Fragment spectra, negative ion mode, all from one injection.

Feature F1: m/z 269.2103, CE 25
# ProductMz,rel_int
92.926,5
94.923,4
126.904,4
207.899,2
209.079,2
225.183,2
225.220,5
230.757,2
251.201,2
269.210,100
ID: Best ion formula, uncertain: C16H29O3-. Observed at 1101 s.

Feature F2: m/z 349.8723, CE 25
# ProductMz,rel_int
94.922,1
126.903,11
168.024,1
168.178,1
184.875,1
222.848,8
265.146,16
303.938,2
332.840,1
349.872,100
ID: Likely inorganic or metal-containing ion. (p = 0.80). Observed at 1104 s.

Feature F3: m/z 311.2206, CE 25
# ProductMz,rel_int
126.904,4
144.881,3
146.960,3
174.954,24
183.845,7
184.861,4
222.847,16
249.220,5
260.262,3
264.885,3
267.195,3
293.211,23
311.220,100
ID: Best ion formula, uncertain: C18H31O4-. Observed at 1104 s.

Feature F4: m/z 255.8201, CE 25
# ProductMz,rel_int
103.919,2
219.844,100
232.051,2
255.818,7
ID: Likely inorganic or metal-containing ion. (p = 0.65). Observed at 1106 s.

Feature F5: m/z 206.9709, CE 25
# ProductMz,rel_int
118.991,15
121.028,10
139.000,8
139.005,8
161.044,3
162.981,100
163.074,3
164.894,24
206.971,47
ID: Likely inorganic or metal-containing ion. (p = 0.80). Observed at 1106 s.

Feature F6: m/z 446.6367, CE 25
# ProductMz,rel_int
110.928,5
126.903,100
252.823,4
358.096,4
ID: Likely inorganic or metal-containing ion. (p = 0.65). Observed at 1107 s.

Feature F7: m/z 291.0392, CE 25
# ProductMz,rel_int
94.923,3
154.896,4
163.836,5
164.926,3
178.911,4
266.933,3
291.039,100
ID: Likely inorganic or metal-containing ion. (p = 0.80). Observed at 1107 s.

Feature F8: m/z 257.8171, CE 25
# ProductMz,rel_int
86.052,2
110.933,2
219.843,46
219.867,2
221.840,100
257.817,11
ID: Likely inorganic or metal-containing ion. A better scan would help confirm this. (p = 0.78). Observed at 1108 s.

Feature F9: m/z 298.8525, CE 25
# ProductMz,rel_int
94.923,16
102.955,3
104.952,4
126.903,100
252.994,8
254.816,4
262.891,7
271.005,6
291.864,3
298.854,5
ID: Likely inorganic or metal-containing ion. (p = 0.80) The spectrum may be mixed. Observed at 1110 s.

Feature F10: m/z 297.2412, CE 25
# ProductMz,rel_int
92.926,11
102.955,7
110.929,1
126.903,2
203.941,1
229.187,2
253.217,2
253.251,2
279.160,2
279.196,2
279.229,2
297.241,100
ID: Likely inorganic or metal-containing ion. (p = 0.80). Observed at 1111 s.

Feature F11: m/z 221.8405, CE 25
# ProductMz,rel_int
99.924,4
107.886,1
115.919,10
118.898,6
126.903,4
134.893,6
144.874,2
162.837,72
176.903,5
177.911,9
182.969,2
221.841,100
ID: Likely inorganic or metal-containing ion. (p = 0.80). Observed at 1113 s.

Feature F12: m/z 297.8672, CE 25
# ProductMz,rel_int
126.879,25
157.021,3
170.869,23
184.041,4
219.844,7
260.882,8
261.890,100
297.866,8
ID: Likely inorganic or metal-containing ion. (p = 0.80). Observed at 1113 s.

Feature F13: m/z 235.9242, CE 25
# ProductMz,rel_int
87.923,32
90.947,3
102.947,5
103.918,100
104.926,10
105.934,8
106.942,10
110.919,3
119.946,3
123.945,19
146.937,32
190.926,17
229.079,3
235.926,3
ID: Likely inorganic or metal-containing ion. (p = 0.80). Observed at 1116 s.

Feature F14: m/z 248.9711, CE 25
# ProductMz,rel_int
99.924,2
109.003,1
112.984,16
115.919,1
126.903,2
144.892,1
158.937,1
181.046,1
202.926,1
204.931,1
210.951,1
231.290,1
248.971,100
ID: Likely inorganic or metal-containing ion. (p = 0.80). Observed at 1116 s.

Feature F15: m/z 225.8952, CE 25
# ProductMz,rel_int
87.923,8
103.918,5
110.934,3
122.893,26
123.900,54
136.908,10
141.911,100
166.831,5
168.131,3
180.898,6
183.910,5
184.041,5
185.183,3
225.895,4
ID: Likely inorganic or metal-containing ion. (p = 0.80). Observed at 1117 s.

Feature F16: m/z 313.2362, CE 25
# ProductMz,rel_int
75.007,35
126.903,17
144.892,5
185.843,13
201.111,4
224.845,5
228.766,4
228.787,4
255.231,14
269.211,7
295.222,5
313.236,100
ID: Best ion formula, uncertain: C18H33O4-. A better scan would help confirm this. Observed at 1118 s.

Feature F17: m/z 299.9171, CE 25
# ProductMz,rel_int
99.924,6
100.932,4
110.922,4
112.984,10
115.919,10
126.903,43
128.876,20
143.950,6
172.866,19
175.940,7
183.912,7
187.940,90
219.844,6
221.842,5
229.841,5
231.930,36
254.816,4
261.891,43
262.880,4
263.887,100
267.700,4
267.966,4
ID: Likely inorganic or metal-containing ion. (p = 0.80) The spectrum may be mixed. Observed at 1119 s.

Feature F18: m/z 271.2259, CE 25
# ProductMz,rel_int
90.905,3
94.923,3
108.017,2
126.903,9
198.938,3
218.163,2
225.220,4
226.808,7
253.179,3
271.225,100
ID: The ion is C16H31O3-. A better scan would help confirm this. Observed at 1122 s.

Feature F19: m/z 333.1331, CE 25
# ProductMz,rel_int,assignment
126.903,3,
265.146,100,C12H25O4S-
265.194,2,
ID: Best ion formula, uncertain: C13H26NaO6S-. This ion alone may not settle the call. (p = 0.73). Observed at 1123 s.

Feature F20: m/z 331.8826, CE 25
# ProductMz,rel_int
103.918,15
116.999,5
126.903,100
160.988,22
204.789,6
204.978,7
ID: Likely inorganic or metal-containing ion. (p = 0.80). Observed at 1124 s.

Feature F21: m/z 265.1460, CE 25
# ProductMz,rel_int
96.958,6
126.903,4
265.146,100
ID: Likely inorganic or metal-containing ion. (p = 0.80). Observed at 1124 s.

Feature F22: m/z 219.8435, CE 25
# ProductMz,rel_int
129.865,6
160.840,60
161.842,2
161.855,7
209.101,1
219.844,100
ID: Likely inorganic or metal-containing ion. A better scan would help confirm this. (p = 0.78). Observed at 1125 s.

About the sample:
Organism or sample type: Mus musculus
MS platform: Thermo Q Exactive Plus Orbitrap
This injection: method: negative mode, reversed phase C18; treatment: high-fat diet; time: 16 weeks; material: liver; genotype: wild type; chromatography: Reversed phase; ACQUITY UPLC CSH C18 (100 x 2.1mm,1.7um)
Dataset: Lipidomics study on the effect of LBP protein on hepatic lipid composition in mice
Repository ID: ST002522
